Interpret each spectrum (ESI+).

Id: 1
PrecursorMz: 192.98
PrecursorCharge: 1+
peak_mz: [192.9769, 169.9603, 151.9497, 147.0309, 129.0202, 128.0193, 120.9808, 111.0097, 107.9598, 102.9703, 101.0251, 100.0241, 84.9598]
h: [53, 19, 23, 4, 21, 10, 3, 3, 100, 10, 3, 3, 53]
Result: Reads as inorganic or metal-containing ion. RT = 33 s

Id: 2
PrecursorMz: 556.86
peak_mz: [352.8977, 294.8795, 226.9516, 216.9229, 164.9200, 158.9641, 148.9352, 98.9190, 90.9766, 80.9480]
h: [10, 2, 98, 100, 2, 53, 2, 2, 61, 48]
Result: Reads as inorganic or metal-containing ion. RT = 36 s

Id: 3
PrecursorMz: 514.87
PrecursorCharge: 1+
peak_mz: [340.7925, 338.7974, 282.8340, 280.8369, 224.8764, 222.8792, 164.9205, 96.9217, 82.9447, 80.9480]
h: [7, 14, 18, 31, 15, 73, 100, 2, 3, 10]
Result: Reads as inorganic or metal-containing ion. RT = 37 s

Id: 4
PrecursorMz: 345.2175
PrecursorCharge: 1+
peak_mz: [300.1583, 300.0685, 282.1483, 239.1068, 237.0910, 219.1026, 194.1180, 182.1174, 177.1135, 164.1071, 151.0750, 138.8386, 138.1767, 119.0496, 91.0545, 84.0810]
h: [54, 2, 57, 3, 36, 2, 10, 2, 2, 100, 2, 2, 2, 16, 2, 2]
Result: Small ions: 164.1071 C10H14NO+. RT = 43 s

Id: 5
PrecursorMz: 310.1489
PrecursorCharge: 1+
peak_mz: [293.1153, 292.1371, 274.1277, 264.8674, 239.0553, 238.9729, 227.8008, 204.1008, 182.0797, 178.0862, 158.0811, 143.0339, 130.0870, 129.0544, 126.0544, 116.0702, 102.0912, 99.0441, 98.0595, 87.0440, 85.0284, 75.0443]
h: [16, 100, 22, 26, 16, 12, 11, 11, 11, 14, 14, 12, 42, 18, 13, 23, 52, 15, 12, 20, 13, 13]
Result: Small ions: 158.0811 C7H12NO3+, 130.0870 C6H12NO2+, 116.0702 C5H10NO2+, 99.0441 C5H7O2+, 87.0440 C4H7O2+, 85.0284 C4H5O2+, 75.0443 C3H7O2+. RT = 43 s

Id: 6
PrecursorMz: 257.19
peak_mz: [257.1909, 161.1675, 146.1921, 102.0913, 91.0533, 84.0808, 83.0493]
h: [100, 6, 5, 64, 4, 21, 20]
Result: Small ions: 83.0493 C5H7O+. RT = 44 s

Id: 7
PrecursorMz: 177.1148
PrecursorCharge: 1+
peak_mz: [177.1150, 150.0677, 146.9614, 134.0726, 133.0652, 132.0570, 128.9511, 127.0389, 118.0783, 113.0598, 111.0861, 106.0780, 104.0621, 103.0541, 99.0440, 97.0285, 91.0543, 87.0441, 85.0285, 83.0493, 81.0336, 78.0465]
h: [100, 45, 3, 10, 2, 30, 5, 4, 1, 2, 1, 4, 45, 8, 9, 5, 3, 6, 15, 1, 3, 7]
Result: Small ions: 103.0541 C8H7+. RT = 52 s

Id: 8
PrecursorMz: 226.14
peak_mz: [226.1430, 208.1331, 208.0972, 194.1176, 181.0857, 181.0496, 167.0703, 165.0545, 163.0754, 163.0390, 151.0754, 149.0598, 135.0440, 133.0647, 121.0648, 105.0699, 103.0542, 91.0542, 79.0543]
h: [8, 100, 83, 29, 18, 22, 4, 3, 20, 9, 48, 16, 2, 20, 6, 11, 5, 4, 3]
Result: Not annotated. RT = 54 s

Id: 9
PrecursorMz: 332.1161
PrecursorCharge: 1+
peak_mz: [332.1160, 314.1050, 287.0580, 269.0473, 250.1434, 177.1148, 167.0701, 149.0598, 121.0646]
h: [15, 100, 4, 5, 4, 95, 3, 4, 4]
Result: Not annotated. RT = 56 s

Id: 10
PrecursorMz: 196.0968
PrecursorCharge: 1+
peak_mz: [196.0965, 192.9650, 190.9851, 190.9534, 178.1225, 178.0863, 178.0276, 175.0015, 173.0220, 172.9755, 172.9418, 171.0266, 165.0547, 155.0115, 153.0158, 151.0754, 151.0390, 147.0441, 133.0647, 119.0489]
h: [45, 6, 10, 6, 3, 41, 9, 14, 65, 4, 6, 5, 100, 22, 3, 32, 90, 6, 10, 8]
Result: No annotation. RT = 57 s

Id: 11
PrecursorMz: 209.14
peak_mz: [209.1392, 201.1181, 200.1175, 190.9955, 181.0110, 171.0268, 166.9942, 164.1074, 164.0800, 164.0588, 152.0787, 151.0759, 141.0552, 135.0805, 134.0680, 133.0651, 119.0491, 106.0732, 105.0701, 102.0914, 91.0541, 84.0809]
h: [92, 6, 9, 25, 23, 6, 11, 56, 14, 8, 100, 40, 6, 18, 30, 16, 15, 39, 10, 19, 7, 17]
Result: Small ions: 164.1074 C10H14NO+, 151.0759 C9H11O2+, 135.0805 C9H11O+, 102.0914 C5H12NO+, 84.0809 C5H10N+. Often a marker: 84.0809 (lysine or pipecolate immonium); isomers are possible. RT = 60 s

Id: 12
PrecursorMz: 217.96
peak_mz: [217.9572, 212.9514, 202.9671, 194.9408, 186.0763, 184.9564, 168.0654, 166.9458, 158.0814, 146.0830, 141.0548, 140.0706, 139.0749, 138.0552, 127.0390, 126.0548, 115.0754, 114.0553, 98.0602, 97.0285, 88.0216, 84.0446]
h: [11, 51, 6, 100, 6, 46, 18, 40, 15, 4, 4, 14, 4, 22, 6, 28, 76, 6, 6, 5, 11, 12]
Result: Reads as inorganic or metal-containing ion. RT = 60 s

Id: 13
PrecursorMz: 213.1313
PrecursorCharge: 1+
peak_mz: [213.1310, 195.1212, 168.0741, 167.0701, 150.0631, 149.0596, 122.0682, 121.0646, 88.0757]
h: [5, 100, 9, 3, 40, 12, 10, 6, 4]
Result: Composition C11H18NO3+; not identified further. What was isolated is the M+1 isotope of that ion. RT = 62 s

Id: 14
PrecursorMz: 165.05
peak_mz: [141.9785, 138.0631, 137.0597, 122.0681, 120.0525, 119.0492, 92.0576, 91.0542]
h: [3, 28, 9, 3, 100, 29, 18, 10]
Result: Small ions: 91.0542 C7H7+. RT = 64 s

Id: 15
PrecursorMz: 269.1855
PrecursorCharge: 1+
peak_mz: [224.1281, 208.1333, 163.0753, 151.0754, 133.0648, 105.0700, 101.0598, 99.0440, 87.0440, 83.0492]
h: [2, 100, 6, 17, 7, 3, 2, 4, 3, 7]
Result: Small ions: 83.0492 C5H7O+. RT = 74 s

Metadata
Source given for the study: environmental samples
Instrument: Q Exactive
Preparation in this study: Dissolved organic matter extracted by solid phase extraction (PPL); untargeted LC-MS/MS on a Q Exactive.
Run details: extract: solid phase extraction PPL; material: coral reef dissolved organic matter (PPL extract); setting: coral reef incubation experiment
Dataset: Coral reef DOM - REACTOME Hawaii 2017
